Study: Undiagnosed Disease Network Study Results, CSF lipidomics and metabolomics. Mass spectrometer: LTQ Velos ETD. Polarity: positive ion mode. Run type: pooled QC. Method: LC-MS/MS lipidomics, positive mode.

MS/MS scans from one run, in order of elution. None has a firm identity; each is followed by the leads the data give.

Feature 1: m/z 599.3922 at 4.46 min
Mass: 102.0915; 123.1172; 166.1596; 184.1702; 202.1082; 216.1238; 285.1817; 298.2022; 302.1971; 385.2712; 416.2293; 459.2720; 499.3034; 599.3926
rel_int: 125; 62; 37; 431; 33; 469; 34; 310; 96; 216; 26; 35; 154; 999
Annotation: Fragments with one fitting formula: 166.1596 C11H20N+, 123.1172 C9H15+.

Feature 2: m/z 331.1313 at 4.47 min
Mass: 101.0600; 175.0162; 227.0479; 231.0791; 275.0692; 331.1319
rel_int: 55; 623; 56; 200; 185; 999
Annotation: Best ion formula, uncertain: C15H24O6P+. Confidence 0.50.
Peaks:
331.1319: precursor
275.0692: C11H16O6P+ loss of C4H8
231.0791: C10H16O4P+
227.0479: C10H12O4P+
175.0162: C6H8O4P+
101.0600: C5H9O2+
Ranked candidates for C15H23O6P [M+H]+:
CCCCOP(=O)(OCC1(CO)COC1)Oc1ccccc1 (in silico) (15%)
not listed (85%)

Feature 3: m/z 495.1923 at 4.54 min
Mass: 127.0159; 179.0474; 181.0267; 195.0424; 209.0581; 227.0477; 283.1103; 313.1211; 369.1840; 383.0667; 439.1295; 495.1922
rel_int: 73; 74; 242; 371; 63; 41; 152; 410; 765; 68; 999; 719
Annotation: Mass differences fit C4H8 to 439.1295. Ranked ion formulas (unconfirmed): C21H37O9P2+ (score 0.22, explains 100%).

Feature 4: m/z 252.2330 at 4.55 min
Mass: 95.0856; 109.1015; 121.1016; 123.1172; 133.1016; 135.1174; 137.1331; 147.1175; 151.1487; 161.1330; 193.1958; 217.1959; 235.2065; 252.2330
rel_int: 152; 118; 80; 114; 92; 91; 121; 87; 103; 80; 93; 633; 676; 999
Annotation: C16H30NO+; most likely C16H29NO as [M+H]+. No structure assigned. Confidence 0.85.
Peaks:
252.2330: precursor
235.2065: C16H27O+ loss of NH3
217.1959: C16H25+ loss of H2O + NH3
193.1958: C14H25+ loss of C2H5NO
151.1487: C11H19+
137.1331: C10H17+
135.1174: C10H15+
133.1016: C10H13+
123.1172: C9H15+
121.1016: C9H13+
109.1015: C8H13+
95.0856: C7H11+

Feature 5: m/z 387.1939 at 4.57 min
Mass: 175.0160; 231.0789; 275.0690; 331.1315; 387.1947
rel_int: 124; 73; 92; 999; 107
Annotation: Best ion formula, uncertain: C22H23N6O+. This ion alone may not settle the call. Confidence 0.54.
Peaks:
387.1947: precursor
331.1315: C18H15N6O+ loss of C4H8

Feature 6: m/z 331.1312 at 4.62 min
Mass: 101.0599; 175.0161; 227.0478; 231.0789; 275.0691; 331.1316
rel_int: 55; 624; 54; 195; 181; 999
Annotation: Best ion formula, uncertain: C15H24O6P+. Confidence 0.50.
Peaks:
331.1316: precursor
275.0691: C11H16O6P+ loss of C4H8
231.0789: C10H16O4P+
227.0478: C10H12O4P+
175.0161: C6H8O4P+
101.0599: C5H9O2+
Ranked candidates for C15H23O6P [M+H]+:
CCCCOP(=O)(OCC1(CO)COC1)Oc1ccccc1 (in silico) (15%)
not listed (85%)

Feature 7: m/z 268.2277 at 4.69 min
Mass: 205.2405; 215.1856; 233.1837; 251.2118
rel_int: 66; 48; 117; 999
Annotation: Composition C16H30NO2+; not identified further. This scan alone may not settle the call. Much of the strong signal is not assigned to this ion.

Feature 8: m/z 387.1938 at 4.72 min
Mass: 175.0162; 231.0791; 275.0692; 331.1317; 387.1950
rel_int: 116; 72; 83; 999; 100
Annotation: Mass differences fit C4H8 to 331.1317. Ranked ion formulas (unconfirmed): C19H32O6P+ (score 0.40, explains 100%). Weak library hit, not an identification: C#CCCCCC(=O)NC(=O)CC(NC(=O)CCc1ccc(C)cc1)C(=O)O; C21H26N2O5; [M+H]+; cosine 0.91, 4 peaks.

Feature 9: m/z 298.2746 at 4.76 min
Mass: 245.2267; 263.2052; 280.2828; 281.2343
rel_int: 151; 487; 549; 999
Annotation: Best ion formula, uncertain: C18H36NO2+.

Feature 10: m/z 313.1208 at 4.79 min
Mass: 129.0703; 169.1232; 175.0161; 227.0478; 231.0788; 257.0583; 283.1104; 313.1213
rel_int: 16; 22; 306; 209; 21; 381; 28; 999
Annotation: Mass differences fit C4H8 to 257.0583. Ranked ion formulas (unconfirmed): C15H22O5P+ (score 0.46, explains 87%); C20H18NaO2+ (score 0.09, explains 84%); C16H22ClO4+ (score 0.08, explains 87%).

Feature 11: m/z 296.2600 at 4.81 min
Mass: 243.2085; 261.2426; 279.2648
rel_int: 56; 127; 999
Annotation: Composition C18H34NO2+; not identified further. This scan alone may not settle the call. Much of the strong signal is not assigned to this ion.

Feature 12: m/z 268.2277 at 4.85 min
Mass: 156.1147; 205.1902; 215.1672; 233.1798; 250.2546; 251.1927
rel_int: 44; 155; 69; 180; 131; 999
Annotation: Composition C16H30NO2+; not identified further. This scan alone may not settle the call. Much of the strong signal is not assigned to this ion.

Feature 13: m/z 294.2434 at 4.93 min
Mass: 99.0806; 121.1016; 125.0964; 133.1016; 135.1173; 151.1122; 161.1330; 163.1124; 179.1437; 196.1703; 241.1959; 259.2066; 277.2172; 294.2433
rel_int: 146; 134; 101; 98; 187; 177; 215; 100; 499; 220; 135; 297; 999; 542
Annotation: Tentatively the lipid FA 18:3;O amide (C18H31NO2, [M+H]+). Confidence 0.64.
Peaks:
294.2433: precursor
277.2172: C18H29O2+ loss of NH3
259.2066: C18H27O+ loss of H2O + NH3
241.1959: C18H25+ loss of 2 H2O + NH3
196.1703: C12H22NO+ loss of C6H10O
179.1437: C12H19O+
163.1124: C11H15O+
161.1330: C12H17+
151.1122: C10H15O+
135.1173: C10H15+
133.1016: C10H13+
125.0964: C8H13O+
121.1016: C9H13+
99.0806: C6H11O+

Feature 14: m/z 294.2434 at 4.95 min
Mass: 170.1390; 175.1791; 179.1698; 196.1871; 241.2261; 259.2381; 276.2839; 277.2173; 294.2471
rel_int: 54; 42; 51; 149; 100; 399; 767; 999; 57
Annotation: Best ion formula, uncertain: C18H32NO2+. This scan alone may not settle the call. Much of the strong signal is not assigned to this ion.

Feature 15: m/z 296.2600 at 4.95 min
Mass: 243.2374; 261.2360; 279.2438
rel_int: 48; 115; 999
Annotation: Composition C18H34NO2+; not identified further. This scan alone may not settle the call. Much of the strong signal is not assigned to this ion.
